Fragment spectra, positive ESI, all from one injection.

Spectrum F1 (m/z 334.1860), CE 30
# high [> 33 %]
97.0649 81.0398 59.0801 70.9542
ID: The ion is C15H28NO7+. A better scan would help confirm this. It comes off at 17.7 min.

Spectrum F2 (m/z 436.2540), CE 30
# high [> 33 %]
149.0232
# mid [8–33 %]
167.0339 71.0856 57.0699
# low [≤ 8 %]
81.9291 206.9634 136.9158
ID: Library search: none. Formula: undetermined. By mass alone: 71.0856 C5H11+, 57.0699 C4H9+. The spectrum may be mixed. It comes off at 17.7 min.

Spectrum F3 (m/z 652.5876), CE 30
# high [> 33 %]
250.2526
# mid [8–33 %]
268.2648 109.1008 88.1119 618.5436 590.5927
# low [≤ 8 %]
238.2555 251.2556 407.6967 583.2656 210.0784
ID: Tentatively the lipid Cer 40:2;O4 (C40H77NO5, [M+H]+). It comes off at 17.8 min.
Assigned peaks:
618.5436 C39H72NO4+ loss of CH6O
250.2526 C17H32N+
109.1008 C8H13+
88.1119 C5H14N+

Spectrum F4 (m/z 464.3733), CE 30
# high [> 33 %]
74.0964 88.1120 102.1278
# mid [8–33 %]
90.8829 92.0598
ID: Tentative composition C28H50NO4+. The spectrum may be mixed. It comes off at 17.8 min.
Assigned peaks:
102.1278 C6H16N+
88.1120 C5H14N+
74.0964 C4H12N+

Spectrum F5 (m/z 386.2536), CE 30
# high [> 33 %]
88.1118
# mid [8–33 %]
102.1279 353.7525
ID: Tentative composition C20H36NO6+. A better scan would help confirm this. The spectrum may be mixed. It comes off at 17.8 min.
Assigned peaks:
102.1279 C6H16N+
88.1118 C5H14N+

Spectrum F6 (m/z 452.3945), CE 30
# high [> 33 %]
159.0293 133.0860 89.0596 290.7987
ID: Tentative composition C24H54NO6+. A better scan would help confirm this. The spectrum may be mixed. It comes off at 17.8 min.

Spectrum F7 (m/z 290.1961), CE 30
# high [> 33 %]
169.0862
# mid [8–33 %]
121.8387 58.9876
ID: Tentative composition C14H28NO5+. A better scan would help confirm this. Some main peaks are unassigned, so the spectrum may be mixed. The spectrum may be mixed. It comes off at 17.8 min.

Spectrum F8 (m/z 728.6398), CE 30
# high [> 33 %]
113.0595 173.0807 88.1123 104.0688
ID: Tentative composition C43H86NO7+. A better scan would help confirm this. It comes off at 17.8 min.
Assigned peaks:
173.0807 C8H13O4+
113.0595 C6H9O2+

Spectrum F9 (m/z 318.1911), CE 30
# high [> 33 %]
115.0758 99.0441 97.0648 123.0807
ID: Tentative composition C15H28NO6+. It comes off at 17.8 min.
Assigned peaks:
123.0807 C8H11O+ loss of C7H17NO5
115.0758 C6H11O2+
99.0441 C5H7O2+
97.0648 C6H9O+

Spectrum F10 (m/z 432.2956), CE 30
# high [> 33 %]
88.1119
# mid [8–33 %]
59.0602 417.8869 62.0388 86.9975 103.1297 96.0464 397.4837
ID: Tentative composition C22H42NO7+. A better scan would help confirm this. Some main peaks are unassigned, so the spectrum may be mixed. It comes off at 17.8 min.

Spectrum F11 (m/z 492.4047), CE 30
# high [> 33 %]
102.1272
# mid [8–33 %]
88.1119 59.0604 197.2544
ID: Tentative composition C30H54NO4+. The spectrum may be mixed. It comes off at 17.8 min.
Assigned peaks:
102.1272 C6H16N+
88.1119 C5H14N+

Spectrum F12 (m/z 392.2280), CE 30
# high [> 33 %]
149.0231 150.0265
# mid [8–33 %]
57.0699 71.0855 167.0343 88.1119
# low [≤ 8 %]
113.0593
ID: Tentative composition C18H34NO8+. The call may need more than this one scan. The spectrum may be mixed. It comes off at 17.8 min.
Assigned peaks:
167.0343 C8H7O4+
149.0231 C8H5O3+
113.0593 C6H9O2+
71.0855 C5H11+
57.0699 C4H9+

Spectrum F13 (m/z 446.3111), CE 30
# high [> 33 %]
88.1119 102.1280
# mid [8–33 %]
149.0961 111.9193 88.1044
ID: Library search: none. Formula: undetermined. By mass alone: 149.0961 C10H13O+, 88.1119 C5H14N+. The spectrum may be mixed. It comes off at 17.8 min.

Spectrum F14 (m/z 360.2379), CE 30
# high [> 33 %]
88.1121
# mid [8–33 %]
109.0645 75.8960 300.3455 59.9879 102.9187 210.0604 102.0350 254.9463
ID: Tentative composition C18H34NO6+. A better scan would help confirm this. Some main peaks are unassigned, so the spectrum may be mixed. It comes off at 17.8 min.

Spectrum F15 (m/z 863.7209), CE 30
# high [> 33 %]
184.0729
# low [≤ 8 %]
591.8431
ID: Likely formula C48H96NO8P ([M+NH4]+, ion C48H100N2O8P+). Class: Glycerophospholipids. It comes off at 17.8 min.
Assigned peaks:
184.0729 C5H15NO4P+

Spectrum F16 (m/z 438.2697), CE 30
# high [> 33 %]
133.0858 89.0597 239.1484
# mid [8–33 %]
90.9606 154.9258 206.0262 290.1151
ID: Tentative composition C20H40NO9+. Another ion of the same compound would help confirm this. The spectrum may be mixed. It comes off at 17.8 min.
Assigned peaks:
239.1484 C10H23O6+ loss of C10H17NO3
133.0858 C6H13O3+
89.0597 C4H9O2+

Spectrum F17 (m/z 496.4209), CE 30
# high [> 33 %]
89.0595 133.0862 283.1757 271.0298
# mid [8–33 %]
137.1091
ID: Likely formula C26H54O7 ([M+NH4]+, ion C26H58NO7+). A better scan would help confirm this. It comes off at 17.8 min.
Structure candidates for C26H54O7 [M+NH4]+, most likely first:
3,6,9,12,15,18-Hexaoxadotriacontan-1-ol, CCCCCCCCCCCCCCOCCOCCOCCOCCOCCOCCO: 0.28
CCCCCCCCCCCCC(C)OCCOCCOCCOCCOCCOCCO (in silico): 0.05
other: 0.67

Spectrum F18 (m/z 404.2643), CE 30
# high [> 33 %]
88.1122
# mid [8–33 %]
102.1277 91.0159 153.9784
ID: Tentative composition C20H38NO7+. Another ion of the same compound would help confirm this. It comes off at 17.8 min.
Assigned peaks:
102.1277 C6H16N+
88.1122 C5H14N+

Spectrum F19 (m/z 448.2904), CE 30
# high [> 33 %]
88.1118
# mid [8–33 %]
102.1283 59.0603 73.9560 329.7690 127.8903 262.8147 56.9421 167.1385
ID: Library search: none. Formula: undetermined. By mass alone: 88.1118 C5H14N+, 59.0603 C2H7N2+. It comes off at 17.8 min.

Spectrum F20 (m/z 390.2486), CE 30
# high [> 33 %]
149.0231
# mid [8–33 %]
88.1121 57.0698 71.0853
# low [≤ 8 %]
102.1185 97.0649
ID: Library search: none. Formula: undetermined. By mass alone: 97.0649 C6H9O+, 88.1121 C5H14N+, 71.0853 C5H11+, 57.0698 C4H9+. It comes off at 17.8 min.

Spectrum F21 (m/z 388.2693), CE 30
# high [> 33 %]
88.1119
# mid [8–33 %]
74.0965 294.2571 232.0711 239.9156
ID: Tentative composition C20H38NO6+. A better scan would help confirm this. It comes off at 17.8 min.
Assigned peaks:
88.1119 C5H14N+
74.0965 C4H12N+

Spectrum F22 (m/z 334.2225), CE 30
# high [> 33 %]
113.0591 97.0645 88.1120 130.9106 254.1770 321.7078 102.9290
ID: The ion is C16H32NO6+. A better scan would help confirm this. The spectrum may be mixed. It comes off at 17.8 min.
Assigned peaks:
113.0591 C6H9O2+
97.0645 C6H9O+
88.1120 C5H14N+

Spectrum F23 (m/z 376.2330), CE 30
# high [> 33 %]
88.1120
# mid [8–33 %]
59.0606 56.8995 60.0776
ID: Tentative composition C18H34NO7+. A better scan would help confirm this. It comes off at 17.8 min.
Assigned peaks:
88.1120 C5H14N+

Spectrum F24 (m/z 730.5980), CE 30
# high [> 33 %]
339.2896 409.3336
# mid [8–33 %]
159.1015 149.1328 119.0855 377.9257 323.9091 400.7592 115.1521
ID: Tentative composition C45H80NO6+. A better scan would help confirm this. It comes off at 17.8 min.
Assigned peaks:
409.3336 C28H43NO+•
339.2896 C21H39O3+
159.1015 C8H15O3+
149.1328 C11H17+
119.0855 C9H11+

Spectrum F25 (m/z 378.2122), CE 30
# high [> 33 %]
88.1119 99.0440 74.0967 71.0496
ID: Tentative composition C17H32NO8+. It comes off at 17.8 min.
Assigned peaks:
99.0440 C5H7O2+
88.1119 C5H14N+
74.0967 C4H12N+
71.0496 C4H7O+

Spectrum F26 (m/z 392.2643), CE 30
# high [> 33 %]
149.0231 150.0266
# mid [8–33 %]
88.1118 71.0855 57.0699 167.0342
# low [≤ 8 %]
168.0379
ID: Tentative composition C19H38NO7+. Another ion of the same compound would help confirm this. The spectrum may be mixed. It comes off at 17.8 min.
Assigned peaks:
167.0342 C8H7O4+
149.0231 C8H5O3+
88.1118 C5H14N+
71.0855 C5H11+
57.0699 C4H9+

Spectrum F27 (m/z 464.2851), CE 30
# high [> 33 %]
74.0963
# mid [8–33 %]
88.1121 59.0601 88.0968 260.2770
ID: Tentative composition C22H42NO9+. Another ion of the same compound would help confirm this. It comes off at 17.8 min.
Assigned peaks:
88.1121 C5H14N+
74.0963 C4H12N+

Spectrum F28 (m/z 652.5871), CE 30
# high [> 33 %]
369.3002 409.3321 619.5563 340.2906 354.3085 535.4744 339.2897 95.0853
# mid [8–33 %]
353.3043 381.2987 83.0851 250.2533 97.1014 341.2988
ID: The ion is C40H78NO5+. It comes off at 17.8 min.

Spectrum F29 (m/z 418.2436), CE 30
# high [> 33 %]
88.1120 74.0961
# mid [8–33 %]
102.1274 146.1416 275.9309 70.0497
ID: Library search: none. Formula candidates: C20H36NO8+ (score 0.51, explains 59%). By mass alone: 102.1274 C6H16N+, 88.1120 C5H14N+, 74.0961 C4H12N+. The spectrum may be mixed. It comes off at 17.8 min.

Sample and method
Acquired on: Thermo Orbitrap ID-X Tribrid
Run details: run type: pooled QC; method: positive mode lipidomics, C18; material: Worms; chromatography: Reversed phase; Thermo Accucore Vanquish C18+ UHPLC (100 x 2.1mm, 1.5um)
Project: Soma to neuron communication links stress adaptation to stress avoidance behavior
